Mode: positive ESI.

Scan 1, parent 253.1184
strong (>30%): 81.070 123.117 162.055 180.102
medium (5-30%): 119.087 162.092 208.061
Precursor loses C2H7N to 208.061, C3H9NO2 to 162.055. C12H17N2O4+; most likely C12H13NO4 as [M+NH4]+. No structure assigned. This scan alone may not settle the call. Confidence 0.86. Retention 3.3 min.

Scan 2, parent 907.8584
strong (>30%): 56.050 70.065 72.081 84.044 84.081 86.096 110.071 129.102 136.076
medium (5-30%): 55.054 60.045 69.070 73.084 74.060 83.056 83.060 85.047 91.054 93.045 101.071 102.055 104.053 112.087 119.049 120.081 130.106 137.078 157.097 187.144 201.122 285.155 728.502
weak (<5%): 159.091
Fragments with one fitting formula: 129.102 C6H13N2O+, 86.096 C5H12N+, 84.081 C5H10N+, 72.081 C4H10N+, 70.065 C4H8N+. Often a marker: 86.096 (leucine or isoleucine immonium), 84.081 (lysine or pipecolate immonium), 70.065 (proline immonium); isomers are possible. Retention 4.5 min.

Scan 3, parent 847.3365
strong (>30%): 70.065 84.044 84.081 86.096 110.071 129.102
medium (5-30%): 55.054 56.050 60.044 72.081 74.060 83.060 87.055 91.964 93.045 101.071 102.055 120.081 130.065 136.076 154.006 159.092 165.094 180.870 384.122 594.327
Fragments with one fitting formula: 129.102 C6H13N2O+, 110.071 C5H8N3+, 86.096 C5H12N+, 84.081 C5H10N+, 70.065 C4H8N+. Often a marker: 110.071 (histidine immonium), 86.096 (leucine or isoleucine immonium), 84.081 (lysine or pipecolate immonium); isomers are possible. Retention 4.8 min.

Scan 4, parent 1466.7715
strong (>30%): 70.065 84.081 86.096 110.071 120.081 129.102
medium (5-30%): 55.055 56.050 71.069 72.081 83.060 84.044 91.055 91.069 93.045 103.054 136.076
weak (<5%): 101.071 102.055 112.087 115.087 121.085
Fragments with one fitting formula: 120.081 C8H10N+, 110.071 C5H8N3+, 86.096 C5H12N+, 84.081 C5H10N+, 70.065 C4H8N+. Often a marker: 120.081 (phenylalanine immonium), 110.071 (histidine immonium), 86.096 (leucine or isoleucine immonium); isomers are possible. Retention 4.9 min.

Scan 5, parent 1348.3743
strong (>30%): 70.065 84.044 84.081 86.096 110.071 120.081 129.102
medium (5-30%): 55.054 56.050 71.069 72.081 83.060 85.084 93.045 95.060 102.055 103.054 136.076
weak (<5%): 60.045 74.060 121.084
Fragments with one fitting formula: 120.081 C8H10N+, 110.071 C5H8N3+, 86.096 C5H12N+, 84.081 C5H10N+, 70.065 C4H8N+. Often a marker: 120.081 (phenylalanine immonium), 110.071 (histidine immonium), 86.096 (leucine or isoleucine immonium); isomers are possible. Retention 4.9 min.

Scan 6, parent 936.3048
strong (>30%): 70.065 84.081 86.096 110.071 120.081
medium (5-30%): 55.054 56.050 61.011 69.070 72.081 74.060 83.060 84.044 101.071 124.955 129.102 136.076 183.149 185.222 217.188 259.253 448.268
Fragments with one fitting formula: 120.081 C8H10N+, 110.071 C5H8N3+, 86.096 C5H12N+, 84.081 C5H10N+, 70.065 C4H8N+. Often a marker: 120.081 (phenylalanine immonium), 110.071 (histidine immonium), 86.096 (leucine or isoleucine immonium); isomers are possible. Retention 5.0 min.

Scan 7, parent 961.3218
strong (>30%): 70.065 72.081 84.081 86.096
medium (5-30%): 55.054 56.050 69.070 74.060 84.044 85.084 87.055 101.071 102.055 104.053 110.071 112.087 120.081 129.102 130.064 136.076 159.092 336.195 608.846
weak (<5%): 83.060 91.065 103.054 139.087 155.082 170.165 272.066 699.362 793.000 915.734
Fragments with one fitting formula: 86.096 C5H12N+, 84.081 C5H10N+, 84.044 C4H6NO+, 72.081 C4H10N+, 70.065 C4H8N+. Often a marker: 86.096 (leucine or isoleucine immonium), 84.081 (lysine or pipecolate immonium), 84.044 (glutamate or glutamine fragment); isomers are possible. Retention 5.0 min.

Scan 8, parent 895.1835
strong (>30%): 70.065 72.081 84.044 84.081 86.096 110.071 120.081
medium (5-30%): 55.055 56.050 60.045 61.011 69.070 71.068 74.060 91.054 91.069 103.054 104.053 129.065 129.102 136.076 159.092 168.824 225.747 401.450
Fragments with one fitting formula: 120.081 C8H10N+, 110.071 C5H8N3+, 86.096 C5H12N+, 84.081 C5H10N+, 70.065 C4H8N+. Often a marker: 120.081 (phenylalanine immonium), 110.071 (histidine immonium), 86.096 (leucine or isoleucine immonium); isomers are possible. Retention 5.0 min.

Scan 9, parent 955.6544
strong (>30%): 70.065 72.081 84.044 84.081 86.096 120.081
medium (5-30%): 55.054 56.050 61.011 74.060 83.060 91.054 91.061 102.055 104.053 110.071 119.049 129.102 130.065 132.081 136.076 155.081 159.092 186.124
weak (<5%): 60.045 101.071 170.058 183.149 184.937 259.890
Fragments with one fitting formula: 120.081 C8H10N+, 86.096 C5H12N+, 84.081 C5H10N+, 84.044 C4H6NO+, 70.065 C4H8N+. Often a marker: 120.081 (phenylalanine immonium), 86.096 (leucine or isoleucine immonium), 84.081 (lysine or pipecolate immonium); isomers are possible. Retention 5.1 min.

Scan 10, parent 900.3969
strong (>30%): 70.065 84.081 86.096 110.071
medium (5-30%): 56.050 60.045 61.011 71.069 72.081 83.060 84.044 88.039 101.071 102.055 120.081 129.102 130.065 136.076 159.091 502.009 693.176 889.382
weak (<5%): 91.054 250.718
Fragments with one fitting formula: 110.071 C5H8N3+, 86.096 C5H12N+, 84.081 C5H10N+, 84.044 C4H6NO+, 70.065 C4H8N+. Often a marker: 110.071 (histidine immonium), 86.096 (leucine or isoleucine immonium), 84.081 (lysine or pipecolate immonium); isomers are possible. Retention 5.1 min.

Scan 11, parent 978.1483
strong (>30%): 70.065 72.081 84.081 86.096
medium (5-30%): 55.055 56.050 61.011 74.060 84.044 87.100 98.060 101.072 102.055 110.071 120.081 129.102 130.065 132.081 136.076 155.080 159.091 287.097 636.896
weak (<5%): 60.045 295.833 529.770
Fragments with one fitting formula: 120.081 C8H10N+, 86.096 C5H12N+, 84.081 C5H10N+, 72.081 C4H10N+, 70.065 C4H8N+. Often a marker: 120.081 (phenylalanine immonium), 86.096 (leucine or isoleucine immonium), 84.081 (lysine or pipecolate immonium); isomers are possible. Retention 5.1 min.

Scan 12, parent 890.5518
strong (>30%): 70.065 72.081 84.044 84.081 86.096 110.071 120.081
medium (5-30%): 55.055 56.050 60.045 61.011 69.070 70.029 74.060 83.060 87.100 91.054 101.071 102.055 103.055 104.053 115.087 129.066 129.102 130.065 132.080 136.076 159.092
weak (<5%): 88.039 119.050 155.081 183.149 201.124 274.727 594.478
Fragments with one fitting formula: 86.096 C5H12N+, 84.081 C5H10N+, 84.044 C4H6NO+, 72.081 C4H10N+, 70.065 C4H8N+. Often a marker: 86.096 (leucine or isoleucine immonium), 84.081 (lysine or pipecolate immonium), 84.044 (glutamate or glutamine fragment); isomers are possible. Retention 5.1 min.

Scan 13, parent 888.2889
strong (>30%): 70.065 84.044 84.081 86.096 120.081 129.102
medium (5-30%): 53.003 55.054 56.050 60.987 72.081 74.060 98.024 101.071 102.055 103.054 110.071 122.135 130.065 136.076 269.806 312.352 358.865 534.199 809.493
Fragments with one fitting formula: 120.081 C8H10N+, 86.096 C5H12N+, 84.081 C5H10N+, 84.044 C4H6NO+, 70.065 C4H8N+. Often a marker: 120.081 (phenylalanine immonium), 86.096 (leucine or isoleucine immonium), 84.081 (lysine or pipecolate immonium); isomers are possible. Retention 5.3 min.

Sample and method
Organism or sample type: Mus musculus
Mass spectrometer: Q Exactive
Study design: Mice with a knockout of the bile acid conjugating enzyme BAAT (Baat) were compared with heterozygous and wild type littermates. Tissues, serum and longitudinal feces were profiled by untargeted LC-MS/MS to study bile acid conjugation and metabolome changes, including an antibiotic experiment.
Material: cecum
Genotype: wild type
Extract: 70% methanol
Data set: BAAT knockout mouse metabolome
